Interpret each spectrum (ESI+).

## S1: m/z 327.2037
* (70.0649 0.01) C4H8N+
* (84.0798 0.01) C5H10N+
* (86.0965 0.25) C5H12N+
* (105.0694 0.03) C8H9+
* (121.0646 0.02) C8H9O+
* (130.0856 0.01) C6H12NO2+ loss of C12H16NNa
* (132.1019 0.02) C6H14NO2+ loss of C12H14NNa
* (170.1534 0.08) C10H20NO+ loss of C8H8NNaO
* (198.1489 0.10) C11H20NO2+ loss of C7H8NNa
* (327.2038 1.00) C18H28N2NaO2+ (precursor)
C18H28N2NaO2+; most likely C18H28N2O2 as [M+Na]+. No structure assigned. Class: Carboxylic acids and derivatives. Another ion of the same compound would help confirm this. Retention 557 s.

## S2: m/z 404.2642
* (86.0955 0.05) C5H12N+
* (105.0694 0.29) C8H9+
* (122.0958 0.05) C8H12N+
* (136.0615 1.00) C5H6N5+
* (137.0455 0.31) C5H5N4O+
* (138.0538 0.06)
* (144.0437 0.08) C9H6NO+
* (194.1523 0.04)
* (211.1444 0.04) C11H19N2O2+ loss of C10H15N3O
* (240.1595 0.05) C13H22NO3+ loss of C8H12N4
* (243.1492 0.17) C15H19N2O+ loss of C6H15N3O2
* (402.2382 0.07)
* (404.2643 0.56) C21H34N5O3+ (precursor)
C21H34N5O3+; most likely C21H33N5O3 as [M+H]+. No structure assigned. Class: Imidazopyrimidines. This scan alone may not settle the call. Retention 554 s.
Possible structures for C21H33N5O3 [M+H]+ (probability): O=C(O)CCCCCCCCCCCCCCC(=O)Nc1ncnc2nc[nH]c12 (in silico), p=0.16 | something else, p=0.84

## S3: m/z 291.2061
* (81.0699 0.07) C6H9+
* (94.0648 0.05) C6H8N+ loss of C11H19NO2
* (95.0857 0.08) C7H11+ loss of C10H16N2O2
* (105.0705 0.08) C8H9+ loss of C9H18N2O2
* (108.0802 0.07) C7H10N+ loss of C10H17NO2
* (178.1588 0.17) C12H20N+ loss of C5H7NO2
* (217.1691 0.04) C14H21N2+ loss of C3H6O2
* (245.2007 0.25) C16H25N2+ loss of CH2O2
* (246.2041 0.06)
* (247.2163 0.15) C16H27N2+ loss of CO2
* (271.1719 0.14)
* (272.1744 0.06)
* (289.1907 0.07)
* (291.2061 1.00) C17H27N2O2+ (precursor)
C17H27N2O2+; most likely C17H26N2O2 as [M+H]+. No structure assigned. Retention 558 s.

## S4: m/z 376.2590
* (105.0702 0.09) C8H9+
* (125.0705 0.03) C6H9N2O+
* (208.1439 0.07) C11H18N3O+ loss of C10H16O2
* (209.1289 0.15) C11H17N2O2+ loss of C10H17NO
* (218.1292 0.08) C12H16N3O+ loss of C9H18O2
* (233.2007 0.06) C15H25N2+ loss of C6H9NO3
* (275.1744 0.08) C16H23N2O2+ loss of C5H11NO
* (292.2024 0.18) C16H26N3O2+ loss of C5H8O
* (293.1867 0.08) C16H25N2O3+ loss of C5H9N
* (302.1863 0.13) C17H24N3O2+ loss of C4H10O
* (376.2592 1.00) C21H34N3O3+ (precursor)
[M+H]+ of C21H33N3O3; best candidate, uncertain: CC(C)(C)C(=O)Nc1cc(NC(=O)C(C)(C)C)cc(NC(=O)C(C)(C)C)c1. Class: Benzene and substituted derivatives. Retention 589 s.
Possible structures for C21H33N3O3 [M+H]+ (probability): CC(C)(C)C(=O)Nc1cc(NC(=O)C(C)(C)C)cc(NC(=O)C(C)(C)C)c1, p=0.68 | something else, p=0.32

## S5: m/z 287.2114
* (86.0972 0.05) C5H12N+
* (103.0540 0.06) C8H7+ loss of C10H20N2O
* (105.0698 1.00) C8H9+ loss of C10H18N2O
* (106.0734 0.09)
* (285.1970 0.06)
* (287.2113 0.71) C18H27N2O+ (precursor)
C18H27N2O+; most likely C18H26N2O as [M+H]+. No structure assigned. Retention 534 s.

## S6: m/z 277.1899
* (86.0966 0.06) C5H12N+ loss of C11H13NO2
* (94.0647 0.13) C6H8N+ loss of C10H17NO2
* (105.0694 0.20) C8H9+ loss of C8H16N2O2
* (122.0956 0.05) C8H12N+ loss of C8H13NO2
* (150.1275 0.24) C10H16N+ loss of C6H9NO2
* (161.1075 0.05) C10H13N2+ loss of C6H12O2
* (164.1426 0.09) C11H18N+ loss of C5H7NO2
* (173.1068 0.08) C11H13N2+ loss of C5H12O2
* (175.1227 0.05) C11H15N2+ loss of C5H10O2
* (188.1304 0.06) C12H16N2+•
* (231.1853 0.36) C15H23N2+ loss of CH2O2
* (232.1894 0.07)
* (233.2007 0.06) C15H25N2+ loss of CO2
* (277.1901 1.00) C16H25N2O2+ (precursor)
C16H25N2O2+; most likely C16H24N2O2 as [M+H]+. No structure assigned. Retention 491 s.
Possible structures for C16H24N2O2 [M+H]+ (probability): O=C(O)C1CCCC2C3CC(CN12)C1=CCCCN1C3 (in silico), p=0.08 | Cn1ccc2c1CC1(C(=O)O)CCCN1C2C(C)(C)C, p=0.06 | something else, p=0.86

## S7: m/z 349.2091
* (86.0967 0.04) C5H12N+
* (105.0701 0.09) C8H9+
* (150.1278 0.06) C10H16N+ loss of C7H14NNaO4
* (245.2023 0.12)
* (349.2102 1.00) C17H30N2NaO4+ (precursor)
C17H30N2NaO4+; most likely C17H30N2O4 as [M+Na]+. No structure assigned. Class: Carboxylic acids and derivatives. Another ion of the same compound would help confirm this. Retention 503 s.

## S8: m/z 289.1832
* (67.0539 0.08) C5H7+
* (79.0541 0.14) C6H7+
* (81.0699 0.31) C6H9+
* (83.0858 0.08) C6H11+
* (91.0543 0.09) C7H7+ loss of C8H22O3S
* (93.0697 0.15) C7H9+ loss of C8H20O3S
* (95.0855 0.40) C7H11+ loss of C8H18O3S
* (105.0696 0.20) C8H9+ loss of C7H20O3S
* (107.0856 0.09) C8H11+ loss of C7H18O3S
* (109.1015 0.16) C8H13+ loss of C7H16O3S
* (121.1008 0.11) C9H13+ loss of C6H16O3S
* (187.1489 0.06)
* (271.1728 1.00) C15H27O2S+ loss of H2O
* (272.1766 0.18)
C15H29O3S+; most likely C15H28O3S as [M+H]+. No structure assigned. Retention 575 s.

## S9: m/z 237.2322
* (82.0656 0.10) C5H8N+ loss of C10H21N
* (105.0697 0.03) C8H9+ loss of C7H20N2
* (109.0755 0.07) C6H9N2+ loss of C9H20
* (151.1224 0.14) C9H15N2+ loss of C6H14
* (152.1303 0.25)
* (157.0757 0.03)
* (166.1591 0.07) C11H20N+ loss of C4H9N
* (181.1687 0.04)
* (193.1695 0.03) C12H21N2+ loss of C3H8
* (194.1775 0.08)
* (237.2320 1.00) C15H29N2+ (precursor)
C15H29N2+; most likely C15H28N2 as [M+H]+. No structure assigned. Retention 518 s.
Possible structures for C15H28N2 [M+H]+ (probability): CC(C)Cc1nc(CC(C)C)c(CC(C)C)[nH]1 (in silico), p=0.16 | something else, p=0.84

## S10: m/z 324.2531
* (84.0809 0.14) C5H10N+
* (88.0399 0.10) C3H6NO2+
* (105.0697 0.10) C8H9+
* (121.1016 0.07) C9H13+
* (130.0860 0.84) C6H12NO2+ loss of C13H22O
* (131.0891 0.06)
* (151.0754 0.07) C9H11O2+ loss of C10H23NO
* (154.0621 0.08)
* (169.0858 0.05) C9H13O3+ loss of C10H21N
* (177.1633 0.23) C13H21+ loss of C6H13NO3
* (182.0568 0.07)
* (197.0809 1.00)
* (198.0840 0.12)
* (226.1225 0.08)
Tentative composition C19H34NO3+. Retention 582 s.

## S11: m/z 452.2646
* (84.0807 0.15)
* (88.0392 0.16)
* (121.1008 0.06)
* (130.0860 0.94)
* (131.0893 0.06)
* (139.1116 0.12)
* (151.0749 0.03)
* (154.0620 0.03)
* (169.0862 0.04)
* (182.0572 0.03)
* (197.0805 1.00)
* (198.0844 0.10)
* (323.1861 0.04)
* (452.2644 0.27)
Candidate ion formulas, none certain: C24H38NO7+, score 0.66. Assuming C24H38NO7+: main product ions: 197.0805 C10H13O4+, 169.0862 C9H13O3+, 139.1116 C9H15O+, 130.0860 C6H12NO2+, 121.1008 C9H13+, 88.0392 C3H6NO2+, 84.0807 C5H10N+. Retention 483 s.

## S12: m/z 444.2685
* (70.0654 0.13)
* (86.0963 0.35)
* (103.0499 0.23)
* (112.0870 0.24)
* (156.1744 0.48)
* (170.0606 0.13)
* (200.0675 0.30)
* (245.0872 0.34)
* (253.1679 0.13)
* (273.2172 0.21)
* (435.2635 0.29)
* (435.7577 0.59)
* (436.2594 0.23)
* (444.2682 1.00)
Small ions: 156.1744 C10H22N+, 112.0870 C5H10N3+, 103.0499 C3H7N2O2+, 86.0963 C5H12N+, 70.0654 C4H8N+. Possible markers: 86.0963 (leucine or isoleucine immonium), 70.0654 (proline immonium). Retention 495 s.

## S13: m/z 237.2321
* (82.0651 0.06) C5H8N+ loss of C10H21N
* (109.0766 0.06) C6H9N2+ loss of C9H20
* (151.1221 0.15) C9H15N2+ loss of C6H14
* (152.1301 0.33)
* (179.1518 0.06)
* (181.1700 0.05) C11H21N2+ loss of C4H8
* (193.1684 0.07)
* (194.1768 0.07)
* (235.2178 0.05)
* (237.2323 1.00) C15H29N2+ (precursor)
C15H29N2+; most likely C15H28N2 as [M+H]+. No structure assigned. Retention 517 s.
Possible structures for C15H28N2 [M+H]+ (probability): CC(C)Cc1nc(CC(C)C)c(CC(C)C)[nH]1 (in silico), p=0.16 | something else, p=0.84

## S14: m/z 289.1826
* (67.0545 0.10) C5H7+
* (79.0545 0.13) C6H7+
* (81.0698 0.31) C6H9+
* (83.0856 0.07) C6H11+
* (93.0701 0.11) C7H9+ loss of C8H20O3S
* (95.0854 0.47) C7H11+ loss of C8H18O3S
* (105.0700 0.14) C8H9+ loss of C7H20O3S
* (107.0859 0.07) C8H11+ loss of C7H18O3S
* (109.1010 0.20) C8H13+ loss of C7H16O3S
* (121.1008 0.10) C9H13+ loss of C6H16O3S
* (187.1475 0.07) C14H19+ loss of CH10O3S
* (189.1637 0.07) C14H21+ loss of CH8O3S
* (271.1722 1.00) C15H27O2S+ loss of H2O
* (272.1758 0.17)
C15H29O3S+; most likely C15H28O3S as [M+H]+. No structure assigned. Retention 577 s.

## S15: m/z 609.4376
* (72.0806 0.05) C4H10N+
* (86.0964 0.22) C5H12N+
* (105.0698 0.27) C8H9+
* (106.0731 0.02)
* (122.0962 1.00) C8H12N+
* (123.0994 0.07)
* (156.1380 0.48) C9H18NO+
* (157.1413 0.05)
* (184.1329 0.44) C10H18NO2+
* (185.1368 0.04)
* (305.2221 0.84) C18H29N2O2+
* (306.2248 0.15)
* (327.2041 0.03)
Tentative composition C36H57N4O4+. Another ion of the same compound would help confirm this. Retention 566 s.

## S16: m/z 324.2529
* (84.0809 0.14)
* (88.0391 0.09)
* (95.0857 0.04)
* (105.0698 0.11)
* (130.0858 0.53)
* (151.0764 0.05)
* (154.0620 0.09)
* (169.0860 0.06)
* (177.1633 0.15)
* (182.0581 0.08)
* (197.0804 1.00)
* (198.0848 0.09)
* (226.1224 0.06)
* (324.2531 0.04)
Tentative composition C19H34NO3+. Some main peaks are unassigned, so the spectrum may be mixed. Retention 581 s.

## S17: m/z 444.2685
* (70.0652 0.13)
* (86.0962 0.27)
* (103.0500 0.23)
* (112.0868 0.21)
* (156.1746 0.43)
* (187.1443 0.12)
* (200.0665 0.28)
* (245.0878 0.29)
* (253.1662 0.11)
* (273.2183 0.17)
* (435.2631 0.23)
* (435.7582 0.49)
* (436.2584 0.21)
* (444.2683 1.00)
Small ions: 156.1746 C10H22N+, 112.0868 C5H10N3+, 103.0500 C3H7N2O2+, 86.0962 C5H12N+, 70.0652 C4H8N+. Possible markers: 86.0962 (leucine or isoleucine immonium), 70.0652 (proline immonium). Retention 497 s.

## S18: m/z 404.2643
* (86.0960 0.04) C5H12N+
* (105.0698 0.29) C8H9+
* (106.0718 0.05)
* (136.0615 1.00) C5H6N5+
* (137.0459 0.29) C5H5N4O+
* (137.0643 0.09)
* (138.0545 0.07) C7H8NO2+
* (144.0445 0.06) C9H6NO+
* (240.1586 0.06) C13H22NO3+ loss of C8H12N4
* (243.1492 0.13) C15H19N2O+ loss of C6H15N3O2
* (402.2406 0.10)
* (404.2652 0.52) C21H34N5O3+ (precursor)
C21H34N5O3+; most likely C21H33N5O3 as [M+H]+. No structure assigned. This scan alone may not settle the call. Retention 554 s.
Possible structures for C21H33N5O3 [M+H]+ (probability): O=C(O)CCCCCCCCCCCCCCC(=O)Nc1ncnc2nc[nH]c12 (in silico), p=0.16 | something else, p=0.84

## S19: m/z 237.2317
* (82.0649 0.05) C5H8N+ loss of C10H21N
* (105.0702 0.03) C8H9+ loss of C7H20N2
* (109.0758 0.05) C6H9N2+ loss of C9H20
* (151.1222 0.15) C9H15N2+ loss of C6H14
* (152.1301 0.27)
* (161.1323 0.03)
* (166.1582 0.05) C11H20N+ loss of C4H9N
* (179.1528 0.05)
* (194.1775 0.07)
* (235.2164 0.04)
* (237.2321 1.00) C15H29N2+ (precursor)
C15H29N2+; most likely C15H28N2 as [M+H]+. No structure assigned. Retention 515 s.
Possible structures for C15H28N2 [M+H]+ (probability): CC(C)Cc1nc(CC(C)C)c(CC(C)C)[nH]1 (in silico), p=0.16 | something else, p=0.84

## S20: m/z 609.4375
* (72.0805 0.03)
* (86.0963 0.27) C5H12N+
* (105.0695 0.30) C8H9+
* (122.0961 1.00) C8H12N+
* (123.0995 0.07)
* (156.1377 0.50) C9H18NO+
* (157.1414 0.04)
* (184.1326 0.42) C10H18NO2+
* (185.1363 0.04)
* (305.2215 0.90) C18H29N2O2+
* (306.2249 0.16)
Tentative composition C36H57N4O4+. Another ion of the same compound would help confirm this. Retention 567 s.

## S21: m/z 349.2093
* (86.0966 0.03) C5H12N+
* (105.0696 0.12) C8H9+
* (150.1277 0.04) C10H16N+ loss of C7H14NNaO4
* (245.2003 0.09) C16H25N2+ loss of CH5NaO4
* (349.2093 1.00) C17H30N2NaO4+ (precursor)
C17H30N2NaO4+; most likely C17H30N2O4 as [M+Na]+. No structure assigned. Class: Carboxylic acids and derivatives. Another ion of the same compound would help confirm this. Retention 505 s.

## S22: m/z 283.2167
* (105.0698 0.49) C8H9+ loss of C11H18N2
* (136.1000 0.05)
* (144.0803 0.06) C10H10N+ loss of C9H17N
* (179.1553 0.07)
* (283.2170 1.00) C19H27N2+ (precursor)
C19H27N2+; most likely C19H26N2 as [M+H]+. No structure assigned. Retention 530 s.
Possible structures for C19H26N2 [M+H]+ (probability): N,N'-bis[(1R)-1-phenylethyl]propane-1,3-diamine, CC(NCCCNC(C)c1ccccc1)c1ccccc1, p=0.13 | something else, p=0.87

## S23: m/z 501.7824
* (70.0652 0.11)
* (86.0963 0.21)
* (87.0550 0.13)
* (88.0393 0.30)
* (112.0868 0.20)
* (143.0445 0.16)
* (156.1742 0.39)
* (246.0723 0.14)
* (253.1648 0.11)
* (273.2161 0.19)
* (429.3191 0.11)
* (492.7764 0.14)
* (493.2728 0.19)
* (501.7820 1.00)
Small ions: 156.1742 C10H22N+, 143.0445 C5H7N2O3+, 112.0868 C5H10N3+, 88.0393 C3H6NO2+, 87.0550 C3H7N2O+, 86.0963 C5H12N+, 70.0652 C4H8N+. Possible markers: 86.0963 (leucine or isoleucine immonium), 70.0652 (proline immonium). Retention 502 s.

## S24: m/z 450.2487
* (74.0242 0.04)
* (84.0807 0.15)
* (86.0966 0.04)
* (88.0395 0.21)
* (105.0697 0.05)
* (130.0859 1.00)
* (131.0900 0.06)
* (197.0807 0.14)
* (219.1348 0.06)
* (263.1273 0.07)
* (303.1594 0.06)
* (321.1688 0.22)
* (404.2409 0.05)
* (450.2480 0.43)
Candidate ion formulas, none certain: C24H36NO7+, score 0.90. Assuming C24H36NO7+: fragment formulas: 404.2409 C23H34NO5+, 321.1688 C18H25O5+, 303.1594 C18H23O4+, 263.1273 C15H19O4+, 197.0807 C10H13O4+, 130.0859 C6H12NO2+, 105.0697 C8H9+, 88.0395 C3H6NO2+, 84.0807 C5H10N+. Retention 508 s.

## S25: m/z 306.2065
* (103.0547 0.04) C8H7+
* (105.0697 1.00) C8H9+
* (106.0722 0.08)
* (192.1017 0.51) C11H14NO2+ loss of C7H14O
* (193.1040 0.05)
* (263.1537 0.04)
* (287.0800 0.08)
* (306.2075 0.21) C18H28NO3+ (precursor)
C18H28NO3+; most likely C18H27NO3 as [M+H]+. No structure assigned. Class: Carboxylic acids and derivatives. Retention 472 s.

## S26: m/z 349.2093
* (86.0963 0.07) C5H12N+
* (105.0695 0.65) C8H9+
* (107.0487 0.05) C7H7O+
* (218.1170 0.11)
* (330.1709 0.13)
* (349.2089 1.00) C17H30N2NaO4+ (precursor)
C17H30N2NaO4+; most likely C17H30N2O4 as [M+Na]+. No structure assigned. Another ion of the same compound would help confirm this. Retention 490 s.

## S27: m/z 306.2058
* (103.0536 0.05) C8H7+
* (105.0698 1.00) C8H9+
* (106.0727 0.10)
* (192.1014 0.67) C11H14NO2+ loss of C7H14O
* (193.1041 0.07)
* (287.0812 0.09)
* (306.2066 0.23) C18H28NO3+ (precursor)
C18H28NO3+; most likely C18H27NO3 as [M+H]+. No structure assigned. Class: Carboxylic acids and derivatives. Retention 474 s.

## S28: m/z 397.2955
* (86.0967 0.19) C5H12N+
* (105.0697 0.69) C8H9+
* (134.0964 0.29) C9H12N+
* (163.0858 0.13) C9H11N2O+
* (193.1338 0.13) C11H17N2O+
* (205.1328 0.09) C12H17N2O+ loss of C12H20N2
* (233.2014 0.21) C15H25N2+ loss of C9H12N2O
* (247.1804 0.08) C15H23N2O+ loss of C9H14N2
* (250.2281 0.17) C15H28N3+ loss of C9H9NO
* (254.1405 0.14) C16H18N2O+•
* (275.1750 0.06)
* (297.1965 1.00) C19H25N2O+ loss of C5H12N2
* (298.1996 0.20)
* (397.2961 0.42) C24H37N4O+ (precursor)
Tentative composition C24H37N4O+. Retention 532 s.

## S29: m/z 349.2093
* (86.0964 0.03) C5H12N+
* (105.0699 0.10) C8H9+
* (106.0729 0.01)
* (107.0487 0.02) C7H7O+
* (134.0963 0.05) C9H12N+
* (349.2097 1.00) C17H30N2NaO4+ (precursor)
C17H30N2NaO4+; most likely C17H30N2O4 as [M+Na]+. No structure assigned. Class: Carboxylic acids and derivatives. Another ion of the same compound would help confirm this. Retention 518 s.

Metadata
Sample origin: Pseudoalteromonas
Acquired on: impact II
Study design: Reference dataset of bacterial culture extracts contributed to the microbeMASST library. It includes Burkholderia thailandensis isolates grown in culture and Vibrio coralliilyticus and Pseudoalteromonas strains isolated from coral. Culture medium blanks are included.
Extract: fresh (wet) material
Material: bacterial culture from coral isolate
Repository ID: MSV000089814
